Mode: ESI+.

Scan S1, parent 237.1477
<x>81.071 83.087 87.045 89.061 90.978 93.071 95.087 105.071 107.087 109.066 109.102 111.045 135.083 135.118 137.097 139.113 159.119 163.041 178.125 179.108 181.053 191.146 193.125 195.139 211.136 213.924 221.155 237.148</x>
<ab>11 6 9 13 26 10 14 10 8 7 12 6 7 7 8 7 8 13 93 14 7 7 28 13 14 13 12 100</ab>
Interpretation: Composition C14H21O3+; not identified further. A better scan would help confirm this. Elutes at 248 s.

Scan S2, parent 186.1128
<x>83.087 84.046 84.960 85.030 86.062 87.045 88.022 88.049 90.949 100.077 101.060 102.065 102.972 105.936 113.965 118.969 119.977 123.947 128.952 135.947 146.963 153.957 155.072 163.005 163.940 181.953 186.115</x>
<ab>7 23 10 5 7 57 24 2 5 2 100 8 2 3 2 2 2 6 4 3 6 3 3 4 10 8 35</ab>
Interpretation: Best ion formula, uncertain: C9H16NO3+. Elutes at 247 s.
Assigned peaks: 87.045 = C4H7O2+ (C5H9NO lost) | 101.060 = C5H9O2+ (C4H7NO lost)

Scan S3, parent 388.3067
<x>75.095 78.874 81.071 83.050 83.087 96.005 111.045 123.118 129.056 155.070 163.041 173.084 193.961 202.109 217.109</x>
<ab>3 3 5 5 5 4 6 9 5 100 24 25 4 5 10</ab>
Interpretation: Best ion formula, uncertain: C21H42NO5+. A better scan would help confirm this. Elutes at 248 s.
Assigned peaks: 81.071 = C6H9+ | 83.050 = C5H7O+ | 83.087 = C6H11+ | 111.045 = C6H7O2+ | 123.118 = C9H15+ | 155.070 = C8H11O3+

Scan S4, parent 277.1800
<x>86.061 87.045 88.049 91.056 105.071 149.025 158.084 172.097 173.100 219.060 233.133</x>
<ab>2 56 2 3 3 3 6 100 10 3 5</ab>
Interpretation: Best ion formula, uncertain: C17H25O3+. A better scan would help confirm this. Some main peaks are unassigned, so the spectrum may be mixed. Elutes at 255 s.

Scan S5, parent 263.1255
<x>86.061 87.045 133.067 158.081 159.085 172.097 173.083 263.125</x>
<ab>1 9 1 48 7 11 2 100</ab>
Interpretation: Composition C13H20NaO4+; not identified further. Another ion of the same compound would help confirm this. Elutes at 257 s.

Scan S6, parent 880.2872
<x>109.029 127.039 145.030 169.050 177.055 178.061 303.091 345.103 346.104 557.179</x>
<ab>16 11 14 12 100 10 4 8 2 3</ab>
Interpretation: Tentatively COc1cc(C=CC(=O)OCC2OC(COC(C)=O)(OC3OC(COC(C)=O)C(O)C(OC(C)=O)C3OC(C)=O)C(OC(=O)C=Cc3ccc(O)c(OC)c3)C2O)ccc1O or a related isomer (C40H46O21, [M+NH4]+). Elutes at 251 s.
Ranked candidates for C40H46O21 [M+NH4]+: 0.30 COc1cc(C=CC(=O)OCC2OC(COC(C)=O)(OC3OC(COC(C)=O)C(OC(C)=O)C(O)C3OC(C)=O)C(OC(=O)C=Cc3ccc(O)c(OC)c3)C2O)ccc1O | 0.19 COc1cc(C=CC(=O)OCC2OC(COC(C)=O)(OC3OC(COC(C)=O)C(O)C(OC(C)=O)C3OC(C)=O)C(OC(=O)C=Cc3ccc(O)c(OC)c3)C2O)ccc1O | 0.09 COc1cc(C=CC(=O)OCC2OC(COC(C)=O)(OC3OC(COC(C)=O)C(OC(C)=O)C(OC(C)=O)C3O)C(OC(=O)C=Cc3ccc(O)c(OC)c3)C2O)ccc1O | 0.42 none of these
Assigned peaks: 109.029 = C6H5O2+ | 127.039 = C6H7O3+ | 169.050 = C8H9O4+ | 177.055 = C10H9O3+ | 345.103 = C11H21O12+

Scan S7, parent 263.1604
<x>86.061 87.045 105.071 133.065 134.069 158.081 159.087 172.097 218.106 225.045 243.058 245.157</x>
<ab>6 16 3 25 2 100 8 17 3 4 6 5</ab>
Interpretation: Best ion formula, uncertain: C11H23N2O5+. A better scan would help confirm this. Elutes at 255 s.
Assigned peaks: 87.045 = C4H7O2+ | 133.065 = C9H9O+ | 158.081 = C7H12NO3+ | 172.097 = C8H14NO3+ (C3H9NO2 lost)

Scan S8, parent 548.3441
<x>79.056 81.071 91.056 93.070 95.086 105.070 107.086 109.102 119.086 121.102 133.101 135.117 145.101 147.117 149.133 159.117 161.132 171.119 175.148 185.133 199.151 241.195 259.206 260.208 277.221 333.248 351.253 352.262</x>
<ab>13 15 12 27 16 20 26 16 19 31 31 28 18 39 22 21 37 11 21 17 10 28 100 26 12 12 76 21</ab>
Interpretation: A weak lead: MGMG 18:3;O, C27H46O10, [M+NH4]+. Elutes at 259 s.
Assigned peaks: 93.070 = C7H9+ | 95.086 = C7H11+ | 105.070 = C8H9+ | 107.086 = C8H11+ | 109.102 = C8H13+ | 119.086 = C9H11+ | 121.102 = C9H13+ | 133.101 = C10H13+ | 135.117 = C10H15+ | 145.101 = C11H13+ | 147.117 = C11H15+ | 149.133 = C11H17+ | 159.117 = C12H15+ | 161.132 = C12H17+ | 175.148 = C13H19+ | 185.133 = C14H17+ | 241.195 = C18H25+ | 259.206 = C18H27O+ | 351.253 = C21H35O4+ | 352.262 = C21H36O4+•

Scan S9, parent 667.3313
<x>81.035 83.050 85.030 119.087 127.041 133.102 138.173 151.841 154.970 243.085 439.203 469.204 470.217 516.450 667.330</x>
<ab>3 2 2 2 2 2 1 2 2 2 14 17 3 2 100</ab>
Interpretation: Best ion formula, uncertain: C32H52NaO13+. Another ion of the same compound would help confirm this. Elutes at 246 s.

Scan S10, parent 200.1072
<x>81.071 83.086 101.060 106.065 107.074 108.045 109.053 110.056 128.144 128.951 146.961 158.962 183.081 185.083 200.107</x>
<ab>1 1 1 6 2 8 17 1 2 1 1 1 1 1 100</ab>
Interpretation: Ion C13H14NO+, likely [M+H]+ of C13H13NO; structure open. Likely class: Benzene and substituted derivatives. Elutes at 260 s.
Ranked candidates for C13H13NO [M+H]+: 0.16 p-(p-Toluidino)phenol, Cc1ccc(Nc2ccc(O)cc2)cc1 | 0.03 4-(2-methylanilino)phenol, Cc1ccccc1Nc1ccc(O)cc1 | 0.81 none of these
Assigned peaks: 106.065 = C7H8N+ (C6H6O lost) | 107.074 = C7H9N+• | 108.045 = C6H6NO+ (C7H8 lost) | 109.053 = C6H7NO+• | 183.081 = C13H11O+ (NH3 lost) | 200.107 = C13H14NO+ precursor

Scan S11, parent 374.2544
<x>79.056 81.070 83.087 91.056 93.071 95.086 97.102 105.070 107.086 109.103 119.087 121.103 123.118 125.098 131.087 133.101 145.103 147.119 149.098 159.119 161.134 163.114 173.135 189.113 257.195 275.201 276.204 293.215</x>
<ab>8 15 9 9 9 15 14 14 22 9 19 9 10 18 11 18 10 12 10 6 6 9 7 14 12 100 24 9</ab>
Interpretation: By mass alone: 133.101 C10H13+, 107.086 C8H11+, 105.070 C8H9+, 97.102 C7H13+, 95.086 C7H11+, 81.070 C6H9+. Ranked ion formulas (unconfirmed): C19H36NO6+ (47% of fragment height). Elutes at 244 s.

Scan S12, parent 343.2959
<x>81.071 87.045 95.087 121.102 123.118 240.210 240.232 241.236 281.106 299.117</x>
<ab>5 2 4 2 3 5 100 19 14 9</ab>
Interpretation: Composition C19H39N2O3+; not identified further. A better scan would help confirm this. Elutes at 259 s.
Assigned peaks: 95.087 = C7H11+ | 240.232 = C15H30NO+

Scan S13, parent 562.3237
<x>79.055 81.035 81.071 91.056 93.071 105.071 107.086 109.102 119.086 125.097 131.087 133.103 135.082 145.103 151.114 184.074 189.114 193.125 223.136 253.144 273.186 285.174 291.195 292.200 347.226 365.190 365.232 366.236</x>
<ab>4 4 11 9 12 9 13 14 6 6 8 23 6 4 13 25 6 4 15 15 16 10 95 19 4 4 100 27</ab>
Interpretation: Best ion formula, uncertain: C27H48NO11+. Elutes at 251 s.
Assigned peaks: 79.055 = C6H7+ | 107.086 = C8H11+ | 109.102 = C8H13+ | 119.086 = C9H11+ | 125.097 = C8H13O+ | 135.082 = C9H11O+ | 184.074 = C9H12O4+• | 189.114 = C9H17O4+ | 223.136 = C16H17N+• | 253.144 = C14H21O4+ | 273.186 = C18H25O2+ | 291.195 = C18H27O3+ | 365.232 = C21H33O5+

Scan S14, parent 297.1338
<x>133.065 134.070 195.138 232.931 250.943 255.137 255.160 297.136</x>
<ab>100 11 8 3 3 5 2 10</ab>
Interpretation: Ion C15H21O6+, likely [M+H]+ of C15H20O6; structure open. Elutes at 253 s.
Assigned peaks: 133.065 = C9H9O+ | 195.138 = C12H19O2+ | 297.136 = C15H21O6+ precursor

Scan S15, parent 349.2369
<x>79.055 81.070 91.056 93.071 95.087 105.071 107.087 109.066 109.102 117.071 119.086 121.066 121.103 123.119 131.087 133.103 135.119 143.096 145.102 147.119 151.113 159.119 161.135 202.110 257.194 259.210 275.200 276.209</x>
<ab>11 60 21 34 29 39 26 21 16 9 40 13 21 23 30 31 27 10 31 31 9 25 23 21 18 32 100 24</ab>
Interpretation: Composition C21H33O4+; not identified further. A better scan would help confirm this. Elutes at 244 s.

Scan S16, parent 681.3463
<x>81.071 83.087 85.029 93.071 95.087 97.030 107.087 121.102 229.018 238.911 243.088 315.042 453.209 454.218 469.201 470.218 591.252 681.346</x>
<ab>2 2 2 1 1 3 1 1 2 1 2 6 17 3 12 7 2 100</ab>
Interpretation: Ion C33H54NaO13+, likely [M+Na]+ of C33H54O13; structure open. Another ion of the same compound would help confirm this. Elutes at 259 s.
Assigned peaks: 81.071 = C6H9+ | 85.029 = C4H5O2+ | 97.030 = C5H5O2+ | 121.102 = C9H13+ | 453.209 = C21H34NaO9+ | 454.218 = C21H35NaO9+• | 470.218 = C23H34O10+• | 681.346 = C33H54NaO13+ precursor

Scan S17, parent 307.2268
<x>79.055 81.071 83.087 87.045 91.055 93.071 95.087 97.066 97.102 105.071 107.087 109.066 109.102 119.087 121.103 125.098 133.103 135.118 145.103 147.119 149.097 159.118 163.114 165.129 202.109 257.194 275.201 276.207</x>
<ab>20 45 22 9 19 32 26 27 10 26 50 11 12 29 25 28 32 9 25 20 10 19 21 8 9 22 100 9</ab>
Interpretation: Best ion formula, uncertain: C19H31O3+. A better scan would help confirm this. Elutes at 254 s.

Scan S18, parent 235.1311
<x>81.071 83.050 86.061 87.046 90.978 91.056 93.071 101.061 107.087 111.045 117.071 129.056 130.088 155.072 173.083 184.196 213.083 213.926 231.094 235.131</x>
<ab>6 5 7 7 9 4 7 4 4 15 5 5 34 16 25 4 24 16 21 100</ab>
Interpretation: Composition C12H20NaO3+; not identified further. Another ion of the same compound would help confirm this. Elutes at 250 s.

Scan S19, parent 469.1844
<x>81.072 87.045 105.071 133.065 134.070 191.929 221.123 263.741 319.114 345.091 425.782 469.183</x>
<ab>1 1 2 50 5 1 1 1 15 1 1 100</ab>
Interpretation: Best ion formula, uncertain: C24H30NaO8+. Elutes at 252 s.
Assigned peaks: 133.065 = C9H9O+ | 469.183 = C24H30NaO8+ precursor

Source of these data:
Organism or sample type: Zea mays
Acquired on: Q-Exactive
Health: healthy
Method: Q-Exactive LC-MS/MS
Data set: 3D-Maize I
